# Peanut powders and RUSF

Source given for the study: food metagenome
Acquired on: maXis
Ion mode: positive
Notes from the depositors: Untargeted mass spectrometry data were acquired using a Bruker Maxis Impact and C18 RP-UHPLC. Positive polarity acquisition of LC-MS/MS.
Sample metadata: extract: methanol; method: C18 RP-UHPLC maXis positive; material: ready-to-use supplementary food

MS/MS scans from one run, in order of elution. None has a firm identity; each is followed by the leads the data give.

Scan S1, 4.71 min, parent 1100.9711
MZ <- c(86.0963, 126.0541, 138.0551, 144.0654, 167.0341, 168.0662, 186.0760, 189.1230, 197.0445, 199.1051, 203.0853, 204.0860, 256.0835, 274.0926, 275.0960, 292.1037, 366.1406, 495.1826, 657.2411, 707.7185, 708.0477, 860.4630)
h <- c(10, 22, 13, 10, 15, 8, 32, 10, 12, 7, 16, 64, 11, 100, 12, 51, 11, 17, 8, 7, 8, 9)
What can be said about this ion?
Fragments with one fitting formula: 144.0654 C6H10NO3+, 138.0551 C7H8NO2+, 86.0963 C5H12N+.

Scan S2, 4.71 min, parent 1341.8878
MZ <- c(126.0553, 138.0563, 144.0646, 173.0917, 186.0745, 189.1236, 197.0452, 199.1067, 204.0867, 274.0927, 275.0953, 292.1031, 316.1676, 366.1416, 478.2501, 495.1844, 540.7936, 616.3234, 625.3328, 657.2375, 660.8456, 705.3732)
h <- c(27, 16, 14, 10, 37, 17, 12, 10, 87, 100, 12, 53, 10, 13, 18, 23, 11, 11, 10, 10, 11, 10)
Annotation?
Fragments with one fitting formula: 144.0646 C6H10NO3+, 126.0553 C6H8NO2+.

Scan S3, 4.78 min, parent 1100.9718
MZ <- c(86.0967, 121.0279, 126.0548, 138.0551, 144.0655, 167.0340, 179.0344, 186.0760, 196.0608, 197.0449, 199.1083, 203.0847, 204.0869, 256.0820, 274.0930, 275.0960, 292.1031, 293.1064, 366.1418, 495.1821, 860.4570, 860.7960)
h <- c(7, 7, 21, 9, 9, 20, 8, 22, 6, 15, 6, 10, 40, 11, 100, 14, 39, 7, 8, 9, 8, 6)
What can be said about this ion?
Fragments with one fitting formula: 144.0655 C6H10NO3+, 138.0551 C7H8NO2+, 126.0548 C6H8NO2+, 86.0967 C5H12N+.

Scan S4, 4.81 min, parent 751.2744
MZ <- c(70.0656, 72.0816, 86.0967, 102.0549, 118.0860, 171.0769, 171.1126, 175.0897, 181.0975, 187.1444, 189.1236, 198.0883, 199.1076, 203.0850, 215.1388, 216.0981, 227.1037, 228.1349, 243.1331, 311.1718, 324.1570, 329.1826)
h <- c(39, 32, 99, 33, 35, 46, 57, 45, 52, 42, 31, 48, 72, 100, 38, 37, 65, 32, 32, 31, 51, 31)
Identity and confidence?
Fragments with one fitting formula: 118.0860 C5H12NO2+, 102.0549 C4H8NO2+, 86.0967 C5H12N+, 70.0656 C4H8N+.

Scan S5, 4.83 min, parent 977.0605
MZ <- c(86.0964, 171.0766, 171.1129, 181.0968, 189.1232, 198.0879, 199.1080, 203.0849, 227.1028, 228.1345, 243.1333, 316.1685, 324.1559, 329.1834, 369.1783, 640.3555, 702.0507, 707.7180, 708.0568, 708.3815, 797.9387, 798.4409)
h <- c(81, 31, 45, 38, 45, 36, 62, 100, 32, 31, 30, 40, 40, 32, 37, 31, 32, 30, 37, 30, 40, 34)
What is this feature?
Fragments with one fitting formula: 86.0964 C5H12N+.

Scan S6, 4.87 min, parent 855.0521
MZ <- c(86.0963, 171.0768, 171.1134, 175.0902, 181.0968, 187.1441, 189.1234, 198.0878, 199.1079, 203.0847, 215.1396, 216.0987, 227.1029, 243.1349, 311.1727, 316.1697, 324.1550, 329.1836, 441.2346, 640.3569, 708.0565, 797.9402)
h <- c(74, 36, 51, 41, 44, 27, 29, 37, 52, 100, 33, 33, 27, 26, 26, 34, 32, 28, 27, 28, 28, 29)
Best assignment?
Fragments with one fitting formula: 86.0963 C5H12N+.

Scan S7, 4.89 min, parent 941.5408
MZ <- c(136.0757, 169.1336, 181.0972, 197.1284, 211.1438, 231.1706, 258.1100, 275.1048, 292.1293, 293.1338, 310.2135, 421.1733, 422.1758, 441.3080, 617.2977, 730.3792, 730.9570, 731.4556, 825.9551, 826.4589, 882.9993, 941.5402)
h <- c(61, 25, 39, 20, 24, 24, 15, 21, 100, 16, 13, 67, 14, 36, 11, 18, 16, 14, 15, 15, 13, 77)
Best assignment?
Fragments with one fitting formula: 169.1336 C9H17N2O+, 136.0757 C8H10NO+.

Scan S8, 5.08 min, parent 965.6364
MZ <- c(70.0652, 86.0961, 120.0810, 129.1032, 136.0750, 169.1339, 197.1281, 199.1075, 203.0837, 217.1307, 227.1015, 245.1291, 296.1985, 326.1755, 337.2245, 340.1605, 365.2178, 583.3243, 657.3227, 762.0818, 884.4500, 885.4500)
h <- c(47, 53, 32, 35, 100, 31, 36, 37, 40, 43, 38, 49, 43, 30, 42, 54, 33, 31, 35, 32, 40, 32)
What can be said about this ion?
Fragments with one fitting formula: 120.0810 C8H10N+, 86.0961 C5H12N+, 70.0652 C4H8N+.
